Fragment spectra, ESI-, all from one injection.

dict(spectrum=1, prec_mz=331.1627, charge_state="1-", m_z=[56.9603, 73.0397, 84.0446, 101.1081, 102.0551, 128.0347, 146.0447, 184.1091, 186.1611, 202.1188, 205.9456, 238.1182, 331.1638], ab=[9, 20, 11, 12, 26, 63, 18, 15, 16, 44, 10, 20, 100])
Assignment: Neutral losses: C5H7NO3 to 202.1188. Retention time: 181 s. Collision energy 57.

dict(spectrum=2, prec_mz=307.1513, charge_state="1-", m_z=[101.0234, 111.0965, 145.0975, 206.7543, 217.1189, 277.7336], ab=[9, 5, 100, 7, 11, 5], assignment=["C4H5O3-", "", "C6H13N2O2- (*NCCCCC(N)C(=O)O)", "", "C9H17N2O4- (*C(O)C(=O)CNCCCCC(N)C(=O)O)", ""])
Assignment: Likely fructosyl-lysine, NC(CCCCNCC(=O)C(O)C(O)C(O)CO)C(=O)O (C12H24N2O7, [M-H]-). Class: Carboxylic acids and derivatives. Confidence 0.84. Retention time: 182 s. Collision energy 57.
Possible structures for C12H24N2O7 [M-H]- (probability): fructosyl-lysine, NC(CCCCNCC(=O)C(O)C(O)C(O)CO)C(=O)O 0.84; not listed 0.16

dict(spectrum=3, prec_mz=232.1301, m_z=[73.0396, 74.0236, 84.0387, 99.9244, 145.0975, 158.1293, 184.1104, 187.9414, 202.1193, 232.1303], ab=[5, 4, 4, 6, 65, 30, 6, 7, 94, 100], assignment=["C2H5N2O-", "C2H4NO2-", "", "", "C6H13N2O2- (C3H5NO2 lost)", "C7H16N3O- (C2H2O3 lost)", "", "", "C8H16N3O3- (CH2O lost)", "C9H18N3O4- precursor"])
Assignment: Tentatively Seryl-lysine, NCCCCC(NC(=O)C(N)CO)C(=O)O or a related isomer (C9H19N3O4, [M-H]-). Class: Carboxylic acids and derivatives. Confidence 0.69. Retention time: 182 s. Collision energy 57.
Possible structures for C9H19N3O4 [M-H]- (probability): Seryl-lysine, NCCCCC(NC(=O)C(N)CO)C(=O)O 0.69; not listed 0.31

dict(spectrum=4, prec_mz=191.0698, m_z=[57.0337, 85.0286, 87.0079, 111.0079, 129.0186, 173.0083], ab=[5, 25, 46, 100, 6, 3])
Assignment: Tentative formulas, best first: C11H11O3- 0.71. If right, neutral C11H12O3, [M-H]-. Assuming C11H11O3-: fragments: 111.0079 C5H3O3-, 87.0079 C3H3O3-, 85.0286 C4H5O2-, 57.0337 C3H5O-. The spectrum may be mixed. Retention time: 183 s. Collision energy 57.

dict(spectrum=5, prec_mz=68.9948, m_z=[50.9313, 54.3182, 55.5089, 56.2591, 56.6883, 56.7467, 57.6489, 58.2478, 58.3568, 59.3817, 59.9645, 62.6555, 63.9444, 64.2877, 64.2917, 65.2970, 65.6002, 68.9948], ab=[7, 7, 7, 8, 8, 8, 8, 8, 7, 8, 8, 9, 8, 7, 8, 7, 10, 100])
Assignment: Reads as inorganic or metal-containing ion. Confidence 0.65. Retention time: 184 s. Collision energy 57.

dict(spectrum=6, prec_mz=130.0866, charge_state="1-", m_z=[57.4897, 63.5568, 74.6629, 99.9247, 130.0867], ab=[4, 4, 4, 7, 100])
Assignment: Best ion formula, uncertain: C6H12NO2-. This scan alone may not settle the call. Retention time: 184 s. Collision energy 57.

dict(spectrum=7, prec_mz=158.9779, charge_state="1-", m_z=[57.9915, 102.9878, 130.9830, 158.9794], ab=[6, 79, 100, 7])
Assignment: Likely magnesium adduct ion: MgC3H3O6-. This scan alone may not settle the call. Confidence 0.84. Retention time: 184 s. Collision energy 57.

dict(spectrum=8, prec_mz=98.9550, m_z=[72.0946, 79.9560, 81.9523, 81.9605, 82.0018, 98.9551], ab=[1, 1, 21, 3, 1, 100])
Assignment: Reads as inorganic or metal-containing ion. This scan alone may not settle the call. Confidence 0.78. Retention time: 184 s. Collision energy 57.

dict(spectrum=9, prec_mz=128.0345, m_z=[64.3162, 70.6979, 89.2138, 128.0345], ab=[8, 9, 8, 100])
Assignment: Best ion formula, uncertain: C5H6NO3-. Possibly formed in the source. Retention time: 185 s. Collision energy 57.

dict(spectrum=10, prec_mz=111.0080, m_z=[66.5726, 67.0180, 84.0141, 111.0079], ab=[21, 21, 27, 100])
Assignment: Likely formula C5H4O3 ([M-H]-, ion C5H3O3-). Retention time: 185 s. Collision energy 57.

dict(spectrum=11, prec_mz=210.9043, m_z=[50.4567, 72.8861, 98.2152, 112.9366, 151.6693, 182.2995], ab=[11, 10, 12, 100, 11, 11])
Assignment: Reads as inorganic or metal-containing ion. This scan alone may not settle the call. Confidence 0.78. Retention time: 185 s. Collision energy 57.

dict(spectrum=12, prec_mz=164.0711, charge_state="1-", m_z=[59.4817, 60.3234, 62.1542, 63.4385, 72.0079, 118.4617, 147.0444, 164.0713], ab=[6, 6, 7, 5, 28, 7, 100, 75], assignment=["", "", "", "", "C2H2NO2- (C7H8 lost)", "", "C9H7O2- (NH3 lost)", "C9H10NO2- precursor"])
Assignment: Best structure, with high confidence: Phenylalanine, NC(Cc1ccccc1)C(=O)O (C9H11NO2, [M-H]-). Class: Carboxylic acids and derivatives. Confidence 0.97. Retention time: 185 s. Collision energy 57.
Possible structures for C9H11NO2 [M-H]- (probability): Phenylalanine, NC(Cc1ccccc1)C(=O)O 0.97; not listed 0.03

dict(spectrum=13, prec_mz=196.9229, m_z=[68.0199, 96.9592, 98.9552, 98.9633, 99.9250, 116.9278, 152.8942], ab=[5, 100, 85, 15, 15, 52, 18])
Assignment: Reads as inorganic or metal-containing ion. Confidence 0.80. Retention time: 185 s. Collision energy 57.

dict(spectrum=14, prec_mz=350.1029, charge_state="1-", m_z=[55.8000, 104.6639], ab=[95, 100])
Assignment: Best ion formula, uncertain: C20H16NO5-. This scan alone may not settle the call. Some main peaks are unassigned, so the spectrum may be mixed. Retention time: 186 s. Collision energy 57.

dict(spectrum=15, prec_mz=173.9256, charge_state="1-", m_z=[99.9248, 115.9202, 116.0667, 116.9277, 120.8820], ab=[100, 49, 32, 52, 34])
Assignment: Reads as inorganic or metal-containing ion. Confidence 0.65. Retention time: 186 s. Collision energy 57.

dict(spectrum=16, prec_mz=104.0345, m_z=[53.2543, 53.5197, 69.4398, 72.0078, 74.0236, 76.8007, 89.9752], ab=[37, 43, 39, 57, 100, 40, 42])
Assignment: Likely formula C3H7NO3 ([M-H]-, ion C3H6NO3-). Some main peaks are unassigned, so the spectrum may be mixed. Retention time: 187 s. Collision energy 57.

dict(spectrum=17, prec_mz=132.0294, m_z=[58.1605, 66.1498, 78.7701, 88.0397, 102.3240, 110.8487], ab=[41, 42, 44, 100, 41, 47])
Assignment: Ion formula C4H6NO4-; adduct and structure open. This scan alone may not settle the call. Some main peaks are unassigned, so the spectrum may be mixed. Retention time: 187 s. Collision energy 57.

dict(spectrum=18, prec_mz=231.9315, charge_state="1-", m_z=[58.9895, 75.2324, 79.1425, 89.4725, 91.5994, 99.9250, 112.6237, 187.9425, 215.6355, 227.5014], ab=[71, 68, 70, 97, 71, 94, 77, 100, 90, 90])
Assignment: Reads as inorganic or metal-containing ion. This scan alone may not settle the call. Confidence 0.78. Retention time: 187 s. Collision energy 57.

dict(spectrum=19, prec_mz=193.0233, charge_state="1-", m_z=[85.0286, 87.0074, 89.0122, 97.9526, 111.0084, 113.0121, 153.9895, 193.0230], ab=[40, 55, 35, 21, 100, 66, 22, 44], assignment=["C4H5O2-", "C3H3O3-", "C3H2N2Na-", "", "C5H3O3- (CH3N2NaO lost)", "", "", "C6H6N2NaO4- precursor"])
Assignment: Likely formula C6H8N2O4 ([M+Na-2H]-, ion C6H6N2NaO4-). Class: Carboxylic acids and derivatives. Another ion of the same compound would help confirm this. Confidence 0.85. Retention time: 188 s. Collision energy 57.

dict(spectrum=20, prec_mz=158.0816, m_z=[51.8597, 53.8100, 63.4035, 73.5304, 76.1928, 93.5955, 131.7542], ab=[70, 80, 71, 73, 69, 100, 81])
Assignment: Best ion formula, uncertain: C7H12NO3-. This scan alone may not settle the call. Some main peaks are unassigned, so the spectrum may be mixed. Retention time: 188 s. Collision energy 57.

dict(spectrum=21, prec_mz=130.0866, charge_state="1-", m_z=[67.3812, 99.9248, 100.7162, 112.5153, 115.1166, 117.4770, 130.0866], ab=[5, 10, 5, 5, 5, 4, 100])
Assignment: Best ion formula, uncertain: C6H12NO2-. This scan alone may not settle the call. Retention time: 189 s. Collision energy 57.

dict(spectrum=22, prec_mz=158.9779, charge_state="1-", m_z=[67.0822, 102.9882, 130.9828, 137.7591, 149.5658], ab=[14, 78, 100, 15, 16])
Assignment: Likely magnesium adduct ion: MgC3H3O6-. This scan alone may not settle the call. Confidence 0.84. Retention time: 189 s. Collision energy 57.

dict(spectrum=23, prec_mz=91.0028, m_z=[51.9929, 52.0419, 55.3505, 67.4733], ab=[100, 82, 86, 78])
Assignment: Best ion formula, uncertain: C2H3O4-. Possibly formed in the source. Some main peaks are unassigned, so the spectrum may be mixed. Retention time: 189 s. Collision energy 57.

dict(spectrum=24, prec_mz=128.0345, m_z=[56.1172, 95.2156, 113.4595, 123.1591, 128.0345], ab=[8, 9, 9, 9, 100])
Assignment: Best ion formula, uncertain: C5H6NO3-. This scan alone may not settle the call. Retention time: 189 s. Collision energy 57.

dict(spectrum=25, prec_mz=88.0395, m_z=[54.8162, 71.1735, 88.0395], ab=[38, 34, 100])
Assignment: Best ion formula, uncertain: C3H6NO2-. Possibly formed in the source. Retention time: 190 s. Collision energy 57.

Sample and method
Acquired on: Thermo Q Exactive HF hybrid Orbitrap
Study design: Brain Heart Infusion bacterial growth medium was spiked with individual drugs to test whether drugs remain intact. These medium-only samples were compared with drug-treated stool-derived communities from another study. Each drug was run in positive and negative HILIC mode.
Treatment: Alprazolam
Dose: 20 µM
Material: bacterial growth medium
Medium: Brain Heart Infusion
Run type: medium control
Data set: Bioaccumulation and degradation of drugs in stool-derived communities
